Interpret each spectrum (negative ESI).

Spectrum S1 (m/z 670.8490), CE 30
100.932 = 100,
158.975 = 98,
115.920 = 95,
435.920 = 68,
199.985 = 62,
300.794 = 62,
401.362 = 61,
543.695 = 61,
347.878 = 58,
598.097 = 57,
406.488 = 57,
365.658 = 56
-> Likely inorganic or metal-containing ion. It comes off at 270 s.

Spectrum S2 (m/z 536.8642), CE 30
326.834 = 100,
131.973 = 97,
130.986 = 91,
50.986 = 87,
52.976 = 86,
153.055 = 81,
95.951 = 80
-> Likely inorganic or metal-containing ion. It comes off at 266 s.

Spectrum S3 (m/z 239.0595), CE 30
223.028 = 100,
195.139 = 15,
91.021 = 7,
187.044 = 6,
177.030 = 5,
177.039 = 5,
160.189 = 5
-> Candidate ion formulas, none certain: C8H15O6S- (score 0.43, explains 39%). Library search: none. The spectrum may be mixed. It comes off at 272 s.

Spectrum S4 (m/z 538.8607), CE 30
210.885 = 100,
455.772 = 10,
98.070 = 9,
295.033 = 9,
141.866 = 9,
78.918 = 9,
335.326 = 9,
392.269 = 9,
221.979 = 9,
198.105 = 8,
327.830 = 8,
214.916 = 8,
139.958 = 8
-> Likely inorganic or metal-containing ion. It comes off at 256 s.

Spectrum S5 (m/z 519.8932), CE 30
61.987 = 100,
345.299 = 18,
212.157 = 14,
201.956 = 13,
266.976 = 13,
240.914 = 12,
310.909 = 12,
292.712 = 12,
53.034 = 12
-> Likely inorganic or metal-containing ion. It comes off at 252 s.

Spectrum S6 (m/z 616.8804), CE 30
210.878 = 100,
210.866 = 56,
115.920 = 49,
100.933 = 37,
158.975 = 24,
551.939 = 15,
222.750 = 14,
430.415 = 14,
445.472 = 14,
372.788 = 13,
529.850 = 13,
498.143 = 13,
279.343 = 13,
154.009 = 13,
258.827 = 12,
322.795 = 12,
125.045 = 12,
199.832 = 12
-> Likely inorganic or metal-containing ion. It comes off at 258 s.

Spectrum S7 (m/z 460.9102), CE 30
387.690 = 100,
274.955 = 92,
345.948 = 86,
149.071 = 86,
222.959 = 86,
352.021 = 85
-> Likely inorganic or metal-containing ion. It comes off at 269 s.

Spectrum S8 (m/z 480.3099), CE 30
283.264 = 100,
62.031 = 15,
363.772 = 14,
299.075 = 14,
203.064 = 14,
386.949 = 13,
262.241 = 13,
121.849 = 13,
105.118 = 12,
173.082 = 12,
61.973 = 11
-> Tentatively the lipid LPE 18:0 (C23H48NO7P, [M-H]-). It comes off at 256 s.

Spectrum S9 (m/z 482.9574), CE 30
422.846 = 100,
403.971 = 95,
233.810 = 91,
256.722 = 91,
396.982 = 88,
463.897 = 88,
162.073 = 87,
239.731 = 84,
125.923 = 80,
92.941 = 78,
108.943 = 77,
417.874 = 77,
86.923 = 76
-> Likely inorganic or metal-containing ion. It comes off at 256 s.

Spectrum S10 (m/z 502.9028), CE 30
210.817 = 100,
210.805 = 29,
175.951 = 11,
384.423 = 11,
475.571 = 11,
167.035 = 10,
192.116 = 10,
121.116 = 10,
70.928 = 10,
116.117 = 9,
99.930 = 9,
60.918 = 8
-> Likely inorganic or metal-containing ion. It comes off at 253 s.

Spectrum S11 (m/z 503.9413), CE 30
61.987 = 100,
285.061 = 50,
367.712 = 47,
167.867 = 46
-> Likely inorganic or metal-containing ion. It comes off at 267 s.

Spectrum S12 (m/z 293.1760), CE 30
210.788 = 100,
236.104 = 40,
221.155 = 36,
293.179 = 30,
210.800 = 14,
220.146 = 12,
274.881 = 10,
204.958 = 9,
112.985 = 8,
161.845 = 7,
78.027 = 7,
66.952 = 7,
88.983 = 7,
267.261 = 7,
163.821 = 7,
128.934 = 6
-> Best ion formula, uncertain: C17H25O4-. It comes off at 252 s.

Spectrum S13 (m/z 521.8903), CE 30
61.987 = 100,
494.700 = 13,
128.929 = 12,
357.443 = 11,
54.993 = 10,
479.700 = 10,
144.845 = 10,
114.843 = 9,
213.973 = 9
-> Likely inorganic or metal-containing ion. It comes off at 273 s.

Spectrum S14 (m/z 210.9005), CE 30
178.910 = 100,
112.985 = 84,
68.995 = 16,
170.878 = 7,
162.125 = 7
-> Likely inorganic or metal-containing ion. The spectrum may be mixed. It comes off at 252 s.

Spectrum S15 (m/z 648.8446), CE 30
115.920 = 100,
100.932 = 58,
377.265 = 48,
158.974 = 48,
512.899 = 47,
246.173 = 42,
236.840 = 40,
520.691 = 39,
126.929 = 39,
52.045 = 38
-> Likely inorganic or metal-containing ion. It comes off at 259 s.

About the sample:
Mass spectrometer: Thermo Q Exactive HF-X Orbitrap
Sample metadata: method: reversed phase C30, polarity switching; run type: pooled QC; chromatography: Reversed phase; Thermo Accucore C30 (150 x 2.1 mm, 2.6 µm); material: Blood (plasma); sample source: Plasma VLDL Fraction; sec fraction: QC Pool
Title: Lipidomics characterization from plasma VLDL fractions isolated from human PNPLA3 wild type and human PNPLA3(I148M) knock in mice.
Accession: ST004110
